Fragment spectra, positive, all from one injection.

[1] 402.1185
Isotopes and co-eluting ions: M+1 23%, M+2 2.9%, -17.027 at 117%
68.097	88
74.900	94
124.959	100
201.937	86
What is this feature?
Tentative composition C20H20NO8+. Another ion of the same compound would help confirm this. Some main peaks are unassigned, so the spectrum may be mixed. Eluted at 2.7 min. Collision energy 23.

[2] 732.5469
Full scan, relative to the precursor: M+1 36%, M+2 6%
101.096	6	C6H13O+
115.075	24	C6H11O2+
117.091	100	C6H13O2+
130.126	5
144.191	4
157.123	6	C9H17O2+
175.133	64	C9H19O3+
233.175	42	C12H25O4+
291.216	8	C15H31O5+
Identity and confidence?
[M+NH4]+ of C36H74O13, probably PPG (12), CC(O)COC(C)COC(C)COC(C)COC(C)COC(C)COC(C)COC(C)COC(C)COC(C)COC(C)COC(C)CO. Likely class: Organooxygen compounds. (p = 0.89). Eluted at 2.6 min. Collision energy 23.
Chance of each structure for C36H74O13 [M+NH4]+: PPG (12), CC(O)COC(C)COC(C)COC(C)COC(C)COC(C)COC(C)COC(C)COC(C)COC(C)COC(C)COC(C)CO: 0.89; not listed: 0.11

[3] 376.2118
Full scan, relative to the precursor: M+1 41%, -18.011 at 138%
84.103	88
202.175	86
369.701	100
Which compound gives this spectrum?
Tentative composition C21H30NO5+. Another ion of the same compound would help confirm this. Some main peaks are unassigned, so the spectrum may be mixed. Eluted at 2.8 min. Collision energy 23.

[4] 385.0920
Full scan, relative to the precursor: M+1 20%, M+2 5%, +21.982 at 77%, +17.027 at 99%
341.064	1	C18H13O7+ loss of C2H4O
359.076	3	C18H15O8+ loss of C2H2
385.092	100	C20H17O8+ (precursor)
Which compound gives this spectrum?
[M+H]+ of C20H16O8; best candidate, uncertain: O=C1OCCOC(=O)c2ccc(cc2)C(=O)OCCOC(=O)c2ccc1cc2. (p = 0.62). Eluted at 2.7 min. Collision energy 23.
Chance of each structure for C20H16O8 [M+H]+: O=C1OCCOC(=O)c2ccc(cc2)C(=O)OCCOC(=O)c2ccc1cc2: 0.62; O=C1OCCOC(=O)c2cccc(c2)C(=O)OCCOC(=O)c2cccc1c2: 0.05; not listed: 0.33

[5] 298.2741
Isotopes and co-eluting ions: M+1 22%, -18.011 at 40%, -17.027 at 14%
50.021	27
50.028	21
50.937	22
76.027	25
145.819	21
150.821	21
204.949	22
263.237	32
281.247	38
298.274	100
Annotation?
The ion is C18H36NO2+. Eluted at 2.7 min. Collision energy 23.

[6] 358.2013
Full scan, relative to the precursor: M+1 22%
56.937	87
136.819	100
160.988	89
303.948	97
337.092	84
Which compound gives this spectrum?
Tentative composition C21H28NO4+. Eluted at 2.6 min. Collision energy 23.

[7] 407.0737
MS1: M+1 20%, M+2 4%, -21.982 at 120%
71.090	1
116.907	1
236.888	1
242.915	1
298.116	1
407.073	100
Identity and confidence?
Tentative composition C20H16NaO8+. Another ion of the same compound would help confirm this. Eluted at 2.6 min. Collision energy 23.

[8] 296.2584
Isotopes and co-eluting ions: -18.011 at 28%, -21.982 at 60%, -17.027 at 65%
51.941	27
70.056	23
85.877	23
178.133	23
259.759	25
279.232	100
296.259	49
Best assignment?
Tentative composition C18H34NO2+. Eluted at 2.7 min. Collision energy 23.

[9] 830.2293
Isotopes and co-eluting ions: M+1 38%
110.126	1
193.049	11	C10H9O4+
237.076	3
385.094	1
769.173	2
813.202	100	C42H37O17+ loss of NH3
814.207	4
What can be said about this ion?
[M+NH4]+ of C42H36O17; best candidate, uncertain: O=C1OCCOCCOC(=O)c2ccc(cc2)C(=O)OCCOC(=O)c2ccc(cc2)C(=O)OCCOC(=O)c2ccc(cc2)C(=O)OCCOC(=O)c2ccc1cc2. (p = 0.54). Eluted at 2.7 min. Collision energy 23.
Chance of each structure for C42H36O17 [M+NH4]+: O=C1OCCOCCOC(=O)c2ccc(cc2)C(=O)OCCOC(=O)c2ccc(cc2)C(=O)OCCOC(=O)c2ccc(cc2)C(=O)OCCOC(=O)c2ccc1cc2: 0.54; not listed: 0.46

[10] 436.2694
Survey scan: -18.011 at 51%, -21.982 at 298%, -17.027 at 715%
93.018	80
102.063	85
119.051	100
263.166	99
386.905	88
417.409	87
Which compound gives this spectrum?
Tentative composition C24H38NO6+. Another ion of the same compound would help confirm this. Some main peaks are unassigned, so the spectrum may be mixed. Eluted at 2.7 min. Collision energy 23.

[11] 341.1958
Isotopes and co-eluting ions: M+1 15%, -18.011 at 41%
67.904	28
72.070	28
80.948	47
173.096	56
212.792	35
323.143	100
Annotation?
Tentative composition C18H29O6+. Another ion of the same compound would help confirm this. Some main peaks are unassigned, so the spectrum may be mixed. Eluted at 2.7 min. Collision energy 23.

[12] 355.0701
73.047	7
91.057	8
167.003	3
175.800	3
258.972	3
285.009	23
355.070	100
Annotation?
Likely siloxane background ion. (p = 0.95). Eluted at 2.6 min. Collision energy 23.

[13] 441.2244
182.147	4
191.788	4
311.129	21
312.133	38	C17H21NaO4+•
435.877	4
441.224	100	C24H34NaO6+ (precursor)
Identity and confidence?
Tentative composition C24H34NaO6+. (p = 0.51) The spectrum may be mixed. Eluted at 2.7 min. Collision energy 23.
Chance of each structure for C24H34O6 [M+Na]+: COCC(Cc1ccc(OC)c(OC)c1)C(COC)Cc1ccc(OC)c(OC)c1: 0.11; not listed: 0.89

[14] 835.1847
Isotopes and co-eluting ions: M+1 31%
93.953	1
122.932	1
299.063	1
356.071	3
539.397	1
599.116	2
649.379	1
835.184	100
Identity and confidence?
Tentative composition C42H36NaO17+. Another ion of the same compound would help confirm this. Eluted at 2.7 min. Collision energy 23.

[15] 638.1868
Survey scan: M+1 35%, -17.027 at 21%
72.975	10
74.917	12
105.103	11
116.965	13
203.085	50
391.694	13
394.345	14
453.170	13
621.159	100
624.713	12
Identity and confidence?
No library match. Candidate ion formulas, none certain: C32H32NO13+, score 0.80. If right, neutral C32H28O13, [M+NH4]+. If C32H32NO13+: fragment formulas: 621.159 C32H29O13+, 453.170 C29H25O5+, 203.085 C16H11+. Precursor loses NH3 to 621.159. Eluted at 2.7 min. Collision energy 23.

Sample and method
Source: Homo sapiens
MS platform: Thermo Orbitrap Exploris 240
Strain: HFF-hTERT fibroblasts
Material: cultured fibroblast cells
Time: 48 hours post infection
Treatment: mock infection
Run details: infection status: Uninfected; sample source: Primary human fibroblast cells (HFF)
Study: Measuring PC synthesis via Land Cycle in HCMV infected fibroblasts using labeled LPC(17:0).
